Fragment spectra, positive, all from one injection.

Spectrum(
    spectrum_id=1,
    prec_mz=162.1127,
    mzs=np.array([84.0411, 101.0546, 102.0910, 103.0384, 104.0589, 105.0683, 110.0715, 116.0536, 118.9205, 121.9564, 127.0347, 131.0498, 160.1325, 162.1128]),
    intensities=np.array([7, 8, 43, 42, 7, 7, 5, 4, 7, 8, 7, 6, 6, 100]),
    label=["", "", "C5H12NO+", "C4H7O3+", "", "", "", "", "", "", "", "", "", "precursor"]
)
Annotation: Tentative composition C7H16NO3+. Confidence 0.71. Elutes at 0.3 min.

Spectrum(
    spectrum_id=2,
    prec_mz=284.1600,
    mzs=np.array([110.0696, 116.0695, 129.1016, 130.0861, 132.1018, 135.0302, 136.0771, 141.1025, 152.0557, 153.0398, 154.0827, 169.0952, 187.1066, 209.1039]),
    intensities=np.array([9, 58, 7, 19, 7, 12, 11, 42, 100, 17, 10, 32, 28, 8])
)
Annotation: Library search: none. Candidate ion formulas, none certain: C13H22N3O4+ (89% of fragment height). Low-mass fragments fit 116.0695 C5H10NO2+. Elutes at 0.4 min.

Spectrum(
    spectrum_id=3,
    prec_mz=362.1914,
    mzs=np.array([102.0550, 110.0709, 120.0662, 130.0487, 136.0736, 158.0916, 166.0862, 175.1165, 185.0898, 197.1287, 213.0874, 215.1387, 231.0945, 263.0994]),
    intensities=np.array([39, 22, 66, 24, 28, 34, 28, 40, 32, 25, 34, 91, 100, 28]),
    label=["C4H8NO2+", "C5H8N3+", "", "C5H8NO3+", "C8H10NO+", "C6H12N3O2+", "C9H12NO2+", "", "C8H13N2O3+", "C10H17N2O2+", "C9H13N2O4+", "C10H19N2O3+", "C9H15N2O5+", "C13H15N2O4+"]
)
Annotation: C15H28N3O7+; most likely C15H27N3O7 as [M+H]+. No structure assigned. Confidence 0.86. Elutes at 0.6 min.
Structure candidates for C15H27N3O7 [M+H]+, most likely first: 0.40 Leu-Glu-Thr, CC(C)CC(N)C(=O)NC(CCC(=O)O)C(=O)NC(C(=O)O)C(C)O; 0.14 Ile-Glu-Thr, CCC(C)C(N)C(=O)NC(CCC(=O)O)C(=O)NC(C(=O)O)C(C)O; 0.04 Glu-Leu-Thr, CC(C)CC(NC(=O)C(N)CCC(=O)O)C(=O)NC(C(=O)O)C(C)O; 0.42 other

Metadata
Organism: Mus musculus
Instrument: maXis
Preparation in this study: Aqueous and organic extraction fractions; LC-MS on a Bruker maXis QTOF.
This injection: extract: aqueous
Dataset: Mouse dataset
Repository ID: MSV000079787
